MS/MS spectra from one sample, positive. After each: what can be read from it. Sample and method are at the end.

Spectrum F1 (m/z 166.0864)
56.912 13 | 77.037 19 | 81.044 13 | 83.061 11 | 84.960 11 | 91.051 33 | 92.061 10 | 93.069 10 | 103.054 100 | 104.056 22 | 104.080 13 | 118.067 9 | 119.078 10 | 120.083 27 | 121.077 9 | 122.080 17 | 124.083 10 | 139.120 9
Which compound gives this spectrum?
By mass alone: 104.080 C3H10N3O+, 103.054 C8H7+. No confident formula. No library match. It comes off at 1.9 min.

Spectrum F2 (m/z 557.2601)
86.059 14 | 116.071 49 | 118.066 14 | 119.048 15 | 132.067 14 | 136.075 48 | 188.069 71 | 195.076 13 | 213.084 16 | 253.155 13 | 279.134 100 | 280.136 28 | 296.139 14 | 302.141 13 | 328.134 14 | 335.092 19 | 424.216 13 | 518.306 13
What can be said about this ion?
Possibly a dimer of the ion at 279.134. By mass alone: 118.066 C8H8N+, 116.071 C5H10NO2+, 86.059 C4H8NO+. No confident formula. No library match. It comes off at 2.5 min.

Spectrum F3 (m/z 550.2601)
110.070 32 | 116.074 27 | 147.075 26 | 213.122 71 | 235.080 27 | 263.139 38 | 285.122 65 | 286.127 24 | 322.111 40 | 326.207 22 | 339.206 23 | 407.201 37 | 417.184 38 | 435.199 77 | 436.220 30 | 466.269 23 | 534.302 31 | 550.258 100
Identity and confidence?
By mass alone: 147.075 C5H11N2O3+. No confident formula. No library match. It comes off at 3.0 min.

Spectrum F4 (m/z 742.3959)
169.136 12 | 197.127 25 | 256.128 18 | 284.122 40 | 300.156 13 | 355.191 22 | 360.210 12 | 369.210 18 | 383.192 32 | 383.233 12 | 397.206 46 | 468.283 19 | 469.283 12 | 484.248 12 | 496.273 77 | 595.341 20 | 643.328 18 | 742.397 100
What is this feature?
Tentatively CCC(C)C(NC(=O)C(CCC(=O)O)NC(=O)CNC(=O)C1CCCN1C(=O)C(N)C(C)C)C(=O)NC(C(=O)NC(CCC(=O)O)C(=O)O)C(C)C or a related isomer (C33H55N7O12, [M+H]+). Confidence 0.56. It comes off at 3.3 min.
Assigned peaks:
  197.127 C10H17N2O2+
  643.328 C28H47N6O11+ loss of C5H9NO
  742.397 C33H56N7O12+ precursor
Chance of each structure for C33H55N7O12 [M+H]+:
  0.56 CCC(C)C(NC(=O)C(CCC(=O)O)NC(=O)CNC(=O)C1CCCN1C(=O)C(N)C(C)C)C(=O)NC(C(=O)NC(CCC(=O)O)C(=O)O)C(C)C
  0.03 CC(C)CC(NC(=O)C(CCC(=O)O)NC(=O)CNC(=O)C1CCCN1C(=O)C(N)C(C)C)C(=O)NC(C(=O)NC(CCC(=O)O)C(=O)O)C(C)C (in silico)
  0.41 none of these

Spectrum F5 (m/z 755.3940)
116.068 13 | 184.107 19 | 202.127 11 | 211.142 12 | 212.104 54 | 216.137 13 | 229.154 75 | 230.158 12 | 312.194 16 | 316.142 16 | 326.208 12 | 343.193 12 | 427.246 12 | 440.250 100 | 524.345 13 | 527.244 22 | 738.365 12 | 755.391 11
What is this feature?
Neutral losses: NH3 to 738.365. No confident formula. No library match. It comes off at 3.6 min.

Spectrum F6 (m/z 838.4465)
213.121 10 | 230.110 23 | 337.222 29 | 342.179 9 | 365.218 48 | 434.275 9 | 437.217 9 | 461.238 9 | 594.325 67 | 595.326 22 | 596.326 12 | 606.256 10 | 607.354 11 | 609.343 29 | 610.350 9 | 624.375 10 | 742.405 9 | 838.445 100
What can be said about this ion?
C41H60N9O10+; most likely C41H59N9O10 as [M+H]+. No structure assigned. Likely class: Peptidomimetics. A better scan would help confirm this. Confidence 0.88. It comes off at 3.7 min.
Chance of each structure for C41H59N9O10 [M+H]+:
  0.42 CCC(C)C(NC(=O)C1CCCN1C(=O)CNC(=O)C1CCCN1C(=O)C(Cc1ccccc1)NC(=O)C1CCCN1)C(=O)N1CCCC1C(=O)NC(CC(N)=O)C(=O)O
  0.04 CC(C)CC(NC(=O)C1CCCN1C(=O)CNC(=O)C1CCCN1C(=O)C(Cc1ccccc1)NC(=O)C1CCCN1)C(=O)N1CCCC1C(=O)NC(CC(N)=O)C(=O)O (in silico)
  0.54 none of these

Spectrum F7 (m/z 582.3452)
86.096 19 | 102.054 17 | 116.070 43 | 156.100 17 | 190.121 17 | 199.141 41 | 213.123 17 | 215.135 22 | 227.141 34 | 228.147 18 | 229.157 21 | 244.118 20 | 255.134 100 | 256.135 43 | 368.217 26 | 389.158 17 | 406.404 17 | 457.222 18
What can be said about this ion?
By mass alone: 116.070 C5H10NO2+, 102.054 C4H8NO2+, 86.096 C5H12N+. Possible markers: 86.096 (leucine or isoleucine immonium). No confident formula. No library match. It comes off at 4.0 min.

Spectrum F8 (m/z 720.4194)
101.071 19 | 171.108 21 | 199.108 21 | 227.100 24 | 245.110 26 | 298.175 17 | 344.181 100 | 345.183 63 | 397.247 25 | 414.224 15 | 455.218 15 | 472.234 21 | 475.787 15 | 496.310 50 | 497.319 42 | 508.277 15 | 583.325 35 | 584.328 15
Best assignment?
By mass alone: 101.071 C4H9N2O+. No confident formula. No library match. It comes off at 4.6 min.

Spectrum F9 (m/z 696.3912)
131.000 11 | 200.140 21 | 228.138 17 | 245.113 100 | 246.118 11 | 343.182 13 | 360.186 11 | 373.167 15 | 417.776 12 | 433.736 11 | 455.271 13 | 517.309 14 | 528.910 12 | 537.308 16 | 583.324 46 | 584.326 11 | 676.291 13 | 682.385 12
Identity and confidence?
No confident formula. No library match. It comes off at 4.7 min.

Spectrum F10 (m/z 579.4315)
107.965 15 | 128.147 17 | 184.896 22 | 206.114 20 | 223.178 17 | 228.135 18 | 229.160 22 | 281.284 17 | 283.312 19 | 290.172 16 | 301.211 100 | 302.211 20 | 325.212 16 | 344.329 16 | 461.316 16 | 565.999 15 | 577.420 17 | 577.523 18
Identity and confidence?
Ion formula probably C31H60N2NaO6+. Another ion of the same compound would help confirm this. Confidence 0.71. It comes off at 9.0 min.
Assigned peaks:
  206.114 C10H17NNaO2+
  281.284 C19H37O+
  283.312 C18H39N2+
  302.211 C19H28NO2+
  325.212 C17H29N2O4+

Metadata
Study organism: Homo sapiens
Instrument: maXis
Preparation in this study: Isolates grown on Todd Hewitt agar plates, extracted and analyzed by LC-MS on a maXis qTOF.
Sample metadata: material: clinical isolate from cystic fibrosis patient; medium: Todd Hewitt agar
Study: CF Strains Todd Hewitt Agar
Repository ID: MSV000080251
